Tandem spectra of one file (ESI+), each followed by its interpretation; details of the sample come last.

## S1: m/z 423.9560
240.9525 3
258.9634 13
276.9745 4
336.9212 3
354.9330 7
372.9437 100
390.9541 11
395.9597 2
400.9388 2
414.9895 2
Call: Likely inorganic or metal-containing ion. (p = 0.80). tR 1.7 min.

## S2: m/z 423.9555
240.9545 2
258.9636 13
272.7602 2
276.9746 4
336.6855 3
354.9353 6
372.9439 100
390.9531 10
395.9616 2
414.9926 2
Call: Likely inorganic or metal-containing ion. (p = 0.80). tR 1.7 min.

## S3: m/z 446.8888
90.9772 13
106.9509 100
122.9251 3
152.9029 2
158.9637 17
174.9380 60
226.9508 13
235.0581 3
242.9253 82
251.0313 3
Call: Likely inorganic or metal-containing ion. (p = 0.80). tR 1.8 min.

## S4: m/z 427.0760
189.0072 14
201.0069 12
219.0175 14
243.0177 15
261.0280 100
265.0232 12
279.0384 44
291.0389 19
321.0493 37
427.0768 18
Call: Precursor loses C6H10O5 to 265.0232. Tentative formulas, best first: C11H25O13P2+ 0.16. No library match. tR 1.9 min.

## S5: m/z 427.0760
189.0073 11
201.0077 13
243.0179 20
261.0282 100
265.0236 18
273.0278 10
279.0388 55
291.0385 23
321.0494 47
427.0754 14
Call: Precursor loses C6H10O5 to 265.0236. Tentative formulas, best first: C11H25O13P2+ 0.20; C16H21NaO10P+ 0.18. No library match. tR 1.9 min.

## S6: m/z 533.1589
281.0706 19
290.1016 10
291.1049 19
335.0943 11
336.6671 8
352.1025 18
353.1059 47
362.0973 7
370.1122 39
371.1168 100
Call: Tentative formulas, best first: C25H29N2O9S+ 0.14. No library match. tR 1.9 min.

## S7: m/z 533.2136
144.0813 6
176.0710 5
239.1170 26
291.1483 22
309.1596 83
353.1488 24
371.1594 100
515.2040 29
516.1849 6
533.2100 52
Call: Precursor loses H2O to 515.2040, C6H10O5 to 371.1594, C6H12O6 to 353.1488. Tentative formulas, best first: C26H33N2O10+ 0.64; C27H37N2O5S2+ 0.18. Assuming C26H33N2O10+: fragments: 516.1849 C26H30NO10+, 515.2040 C26H31N2O9+, 371.1594 C20H23N2O5+, 353.1488 C20H21N2O4+, 309.1596 C19H21N2O2+, 291.1483 C19H19N2O+, 239.1170 C15H15N2O+, 176.0710 C10H10NO2+, 144.0813 C10H10N+. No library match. tR 2.0 min.

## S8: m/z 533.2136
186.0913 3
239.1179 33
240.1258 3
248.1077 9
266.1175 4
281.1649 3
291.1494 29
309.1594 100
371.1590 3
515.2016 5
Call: Likely formula C26H32N2O10 ([M+H]+, ion C26H33N2O10+). (p = 0.86). tR 2.3 min.
Peak assignments: m/z 515.2016 C26H31N2O9+; m/z 309.1594 C19H21N2O2+; m/z 291.1494 C19H19N2O+; m/z 266.1175 C17H16NO2+; m/z 248.1077 C17H14NO+; m/z 239.1179 C15H15N2O+

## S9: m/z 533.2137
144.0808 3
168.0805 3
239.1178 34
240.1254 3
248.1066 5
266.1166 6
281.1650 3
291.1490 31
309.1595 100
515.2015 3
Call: Likely formula C26H32N2O10 ([M+H]+, ion C26H33N2O10+). (p = 0.86). tR 2.3 min.
Peak assignments: m/z 309.1595 C19H21N2O2+; m/z 291.1490 C19H19N2O+; m/z 266.1166 C17H16NO2+; m/z 248.1066 C17H14NO+; m/z 239.1178 C15H15N2O+

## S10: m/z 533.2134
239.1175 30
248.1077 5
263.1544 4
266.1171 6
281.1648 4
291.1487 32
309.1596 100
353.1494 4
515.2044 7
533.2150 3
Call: Likely formula C26H32N2O10 ([M+H]+, ion C26H33N2O10+). (p = 0.85). tR 2.3 min.
Peak assignments: m/z 533.2150 precursor; m/z 515.2044 C26H31N2O9+; m/z 309.1596 C19H21N2O2+; m/z 291.1487 C19H19N2O+; m/z 281.1648 C18H21N2O+; m/z 266.1171 C17H16NO2+; m/z 248.1077 C17H14NO+; m/z 239.1175 C15H15N2O+

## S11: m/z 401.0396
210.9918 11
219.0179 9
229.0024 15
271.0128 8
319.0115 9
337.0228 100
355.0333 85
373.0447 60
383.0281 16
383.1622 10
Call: Precursor loses H2O to 383.0281, CO to 373.0447, CH2O2 to 355.0333, CH2O2 + H2O to 337.0228. Tentative formulas, best first: C12H19O11P2+ 0.59; C18H15ClNaO7+ 0.21; C13H13N4O9S+ 0.15. If right, neutral C12H18O11P2, [M+H]+. Assuming C12H19O11P2+: main product ions: 383.0281 C12H17O10P2+, 373.0447 C11H19O10P2+, 355.0333 C11H17O9P2+, 337.0228 C11H15O8P2+, 271.0128 C7H13O7P2+, 229.0024 C5H11O6P2+, 219.0179 C4H13O6P2+, 210.9918 C5H9O5P2+. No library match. tR 3.0 min.

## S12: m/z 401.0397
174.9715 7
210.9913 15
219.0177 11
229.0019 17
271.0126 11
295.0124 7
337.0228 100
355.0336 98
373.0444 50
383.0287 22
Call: Precursor loses H2O to 383.0287, CO to 373.0444, CH2O2 to 355.0336, CH2O2 + H2O to 337.0228. Tentative formulas, best first: C12H19O11P2+ 0.73; C13H13N4O9S+ 0.20. If right, neutral C12H18O11P2, [M+H]+. Assuming C12H19O11P2+: fragments: 383.0287 C12H17O10P2+, 373.0444 C11H19O10P2+, 355.0336 C11H17O9P2+, 337.0228 C11H15O8P2+, 295.0124 C9H13O7P2+, 271.0126 C7H13O7P2+, 229.0019 C5H11O6P2+, 219.0177 C4H13O6P2+, 210.9913 C5H9O5P2+. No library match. tR 3.0 min.

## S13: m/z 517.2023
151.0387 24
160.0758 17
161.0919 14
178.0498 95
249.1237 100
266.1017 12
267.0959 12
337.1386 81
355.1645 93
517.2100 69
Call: Precursor loses C6H12O6 to 337.1386. By mass alone: 161.0919 C6H13N2O3+. Tentative formulas, best first: C22H33N2O12+ 0.30. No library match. tR 3.1 min.

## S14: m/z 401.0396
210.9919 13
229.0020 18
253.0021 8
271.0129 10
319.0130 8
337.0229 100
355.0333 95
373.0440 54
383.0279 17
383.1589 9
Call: Precursor loses CO to 373.0440, CH2O2 to 355.0333, CH2O2 + H2O to 337.0229. Tentative formulas, best first: C12H19O11P2+ 0.67; C13H13N4O9S+ 0.18; C17H15NaO8P+ 0.14. If right, neutral C12H18O11P2, [M+H]+. Assuming C12H19O11P2+: peaks explained: 383.0279 C12H17O10P2+, 373.0440 C11H19O10P2+, 355.0333 C11H17O9P2+, 337.0229 C11H15O8P2+, 319.0130 C11H13O7P2+, 271.0129 C7H13O7P2+, 253.0021 C7H11O6P2+, 229.0020 C5H11O6P2+, 210.9919 C5H9O5P2+. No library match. tR 3.1 min.

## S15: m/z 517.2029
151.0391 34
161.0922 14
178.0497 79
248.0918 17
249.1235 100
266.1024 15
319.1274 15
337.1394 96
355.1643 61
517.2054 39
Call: Likely formula C22H32N2O12 ([M+H]+, ion C22H33N2O12+). (p = 0.76). tR 3.1 min.
Peak assignments: m/z 517.2054 precursor; m/z 355.1643 C20H23N2O4+; m/z 337.1394 C16H21N2O6+; m/z 319.1274 C13H21NO8+•; m/z 266.1024 C13H16NO5+; m/z 249.1235 C13H17N2O3+; m/z 248.0918 C13H14NO4+; m/z 178.0497 C9H8NO3+; m/z 161.0922 C6H13N2O3+; m/z 151.0391 C8H7O3+

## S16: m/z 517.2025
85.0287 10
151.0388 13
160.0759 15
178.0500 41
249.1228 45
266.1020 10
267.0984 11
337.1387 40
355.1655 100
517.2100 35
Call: Likely formula C22H32N2O12 ([M+H]+, ion C22H33N2O12+). (p = 0.71). tR 3.1 min.
Peak assignments: m/z 355.1655 C20H23N2O4+; m/z 337.1387 C16H21N2O6+; m/z 267.0984 C12H15N2O5+; m/z 266.1020 C13H16NO5+; m/z 249.1228 C13H17N2O3+; m/z 178.0500 C9H8NO3+; m/z 160.0759 C10H10NO+; m/z 151.0388 C8H7O3+; m/z 85.0287 C4H5O2+

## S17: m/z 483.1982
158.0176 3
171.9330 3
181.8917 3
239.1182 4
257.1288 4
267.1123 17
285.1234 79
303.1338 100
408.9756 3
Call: Likely formula C22H30N2O10 ([M+H]+, ion C22H31N2O10+). (p = 0.75). tR 3.2 min.
Peak assignments: m/z 303.1338 C16H19N2O4+; m/z 285.1234 C16H17N2O3+; m/z 239.1182 C15H15N2O+

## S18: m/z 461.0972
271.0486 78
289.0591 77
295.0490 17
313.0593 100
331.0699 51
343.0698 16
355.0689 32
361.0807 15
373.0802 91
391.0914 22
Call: Likely metal adduct ion. (p = 0.74). tR 3.2 min.

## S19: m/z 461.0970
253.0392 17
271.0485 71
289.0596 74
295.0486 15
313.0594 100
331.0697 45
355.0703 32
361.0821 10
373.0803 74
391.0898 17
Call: Likely metal adduct ion. (p = 0.74). tR 3.2 min.

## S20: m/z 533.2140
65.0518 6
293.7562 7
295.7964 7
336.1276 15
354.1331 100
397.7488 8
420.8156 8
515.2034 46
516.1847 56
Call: Tentative composition C26H33N2O10+. (p = 0.68). tR 3.3 min.
Peak assignments: m/z 516.1847 C26H30NO10+; m/z 515.2034 C26H31N2O9+; m/z 354.1331 C20H20NO5+; m/z 336.1276 C13H22NO9+

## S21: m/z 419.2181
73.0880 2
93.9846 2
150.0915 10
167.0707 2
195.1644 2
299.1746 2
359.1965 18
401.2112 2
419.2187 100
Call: Likely formula C22H30N2O6 ([M+H]+, ion C22H31N2O6+). (p = 0.71). tR 3.3 min.
Peak assignments: m/z 419.2187 precursor; m/z 359.1965 C20H27N2O4+; m/z 299.1746 C18H23N2O2+; m/z 167.0707 C9H11O3+; m/z 150.0915 C9H12NO+

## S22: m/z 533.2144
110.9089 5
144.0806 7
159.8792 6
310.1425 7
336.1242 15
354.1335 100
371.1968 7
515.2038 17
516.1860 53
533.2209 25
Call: Tentative composition C26H33N2O10+. (p = 0.68). tR 3.3 min.
Peak assignments: m/z 516.1860 C26H30NO10+; m/z 515.2038 C26H31N2O9+; m/z 371.1968 C21H27N2O4+; m/z 354.1335 C20H20NO5+; m/z 336.1242 C20H18NO4+; m/z 310.1425 C19H20NO3+; m/z 144.0806 C10H10N+

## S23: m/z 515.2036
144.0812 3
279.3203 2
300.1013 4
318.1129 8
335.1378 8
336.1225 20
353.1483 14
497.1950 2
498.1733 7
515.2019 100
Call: Likely formula C26H30N2O9 ([M+H]+, ion C26H31N2O9+). (p = 0.78). tR 3.3 min.
Peak assignments: m/z 515.2019 precursor; m/z 353.1483 C20H21N2O4+; m/z 336.1225 C20H18NO4+; m/z 335.1378 C20H19N2O3+; m/z 318.1129 C20H16NO3+; m/z 144.0812 C10H10N+

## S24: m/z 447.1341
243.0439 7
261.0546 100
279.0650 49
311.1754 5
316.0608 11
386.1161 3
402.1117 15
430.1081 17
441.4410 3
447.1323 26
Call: Precursor loses NH3 to 430.1081, CH3NO to 402.1117. Tentative formulas, best first: C20H23N4O6S+ 0.70; C23H24N2NaO4S+ 0.19. Assuming C20H23N4O6S+: peaks explained: 430.1081 C20H20N3O6S+, 402.1117 C19H20N3O5S+, 311.1754 C19H23N2O2+. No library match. tR 3.4 min.

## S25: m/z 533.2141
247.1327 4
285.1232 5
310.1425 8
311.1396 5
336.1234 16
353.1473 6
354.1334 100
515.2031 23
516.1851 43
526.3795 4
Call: Tentative composition C26H33N2O10+. (p = 0.68). tR 3.4 min.
Peak assignments: m/z 516.1851 C26H30NO10+; m/z 515.2031 C26H31N2O9+; m/z 354.1334 C20H20NO5+; m/z 336.1234 C20H18NO4+; m/z 311.1396 C18H19N2O3+; m/z 310.1425 C19H20NO3+; m/z 285.1232 C16H17N2O3+

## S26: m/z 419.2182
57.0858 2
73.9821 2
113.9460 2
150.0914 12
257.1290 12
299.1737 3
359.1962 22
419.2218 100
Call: Precursor loses C2H4O2 to 359.1962. Tentative formulas, best first: C22H31N2O6+ 0.37. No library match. tR 3.4 min.

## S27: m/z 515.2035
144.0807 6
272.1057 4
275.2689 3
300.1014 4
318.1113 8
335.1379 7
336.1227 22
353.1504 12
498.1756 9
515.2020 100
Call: Likely formula C26H30N2O9 ([M+H]+, ion C26H31N2O9+). (p = 0.78). tR 3.4 min.
Peak assignments: m/z 515.2020 precursor; m/z 498.1756 C26H28NO9+; m/z 353.1504 C20H21N2O4+; m/z 336.1227 C20H18NO4+; m/z 335.1379 C20H19N2O3+; m/z 318.1113 C20H16NO3+; m/z 272.1057 C16H16O4+•; m/z 144.0807 C10H10N+

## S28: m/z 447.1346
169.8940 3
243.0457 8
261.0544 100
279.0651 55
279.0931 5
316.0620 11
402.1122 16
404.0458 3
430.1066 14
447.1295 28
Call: Precursor loses CH3NO to 402.1122. Tentative formulas, best first: C28H19N2O4+ 0.47; C22H25Cl2N4O2+ 0.28; C23H24N2NaO4S+ 0.16. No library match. tR 3.4 min.

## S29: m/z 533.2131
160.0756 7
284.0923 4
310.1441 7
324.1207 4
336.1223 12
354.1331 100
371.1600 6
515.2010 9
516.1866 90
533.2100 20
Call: Tentative composition C26H33N2O10+. (p = 0.68). tR 3.4 min.
Peak assignments: m/z 533.2100 precursor; m/z 516.1866 C26H30NO10+; m/z 515.2010 C26H31N2O9+; m/z 371.1600 C20H23N2O5+; m/z 354.1331 C20H20NO5+; m/z 336.1223 C20H18NO4+; m/z 310.1441 C19H20NO3+; m/z 284.0923 C16H14NO4+; m/z 160.0756 C10H10NO+

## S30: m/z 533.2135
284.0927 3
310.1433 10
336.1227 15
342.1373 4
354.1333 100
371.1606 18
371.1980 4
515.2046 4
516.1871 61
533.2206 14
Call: Tentative composition C26H33N2O10+. (p = 0.68). tR 3.4 min.
Peak assignments: m/z 516.1871 C26H30NO10+; m/z 515.2046 C26H31N2O9+; m/z 371.1606 C20H23N2O5+; m/z 354.1333 C20H20NO5+; m/z 336.1227 C20H18NO4+; m/z 310.1433 C19H20NO3+

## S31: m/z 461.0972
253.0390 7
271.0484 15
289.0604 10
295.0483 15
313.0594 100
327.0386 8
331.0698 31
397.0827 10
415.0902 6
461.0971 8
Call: Tentative formulas, best first: C16H21N4O10S+ 0.55. If right, neutral C16H20N4O10S, [M+H]+. Assuming C16H21N4O10S+: main product ions: 415.0902 C15H19N4O8S+, 397.0827 C15H17N4O7S+. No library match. tR 3.4 min.

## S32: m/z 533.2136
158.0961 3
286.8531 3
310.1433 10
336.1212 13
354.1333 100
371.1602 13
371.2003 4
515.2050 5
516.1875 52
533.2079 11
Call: Tentative composition C26H33N2O10+. (p = 0.68). tR 3.4 min.
Peak assignments: m/z 533.2079 precursor; m/z 516.1875 C26H30NO10+; m/z 515.2050 C26H31N2O9+; m/z 371.1602 C20H23N2O5+; m/z 354.1333 C20H20NO5+; m/z 336.1212 C17H20O7+•; m/z 310.1433 C19H20NO3+

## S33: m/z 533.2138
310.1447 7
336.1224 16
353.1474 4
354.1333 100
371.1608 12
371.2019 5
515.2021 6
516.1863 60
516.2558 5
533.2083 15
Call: Tentative composition C26H33N2O10+. (p = 0.68). tR 3.5 min.
Peak assignments: m/z 533.2083 precursor; m/z 516.1863 C26H30NO10+; m/z 515.2021 C26H31N2O9+; m/z 371.1608 C20H23N2O5+; m/z 354.1333 C20H20NO5+; m/z 336.1224 C20H18NO4+; m/z 310.1447 C19H20NO3+

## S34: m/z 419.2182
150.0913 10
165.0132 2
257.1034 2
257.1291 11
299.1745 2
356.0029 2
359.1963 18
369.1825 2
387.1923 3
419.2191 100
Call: Tentative composition C22H31N2O6+. (p = 0.75). tR 3.5 min.
Peak assignments: m/z 419.2191 precursor; m/z 387.1923 C21H27N2O5+; m/z 369.1825 C21H25N2O4+; m/z 359.1963 C20H27N2O4+; m/z 299.1745 C18H23N2O2+; m/z 257.1291 C15H17N2O2+; m/z 257.1034 C12H17O6+; m/z 150.0913 C9H12NO+

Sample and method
Organism: Catharanthus
Acquired on: Orbitrap Fusion
Material: leaf
Setting: botanical garden, adult live plants
Study: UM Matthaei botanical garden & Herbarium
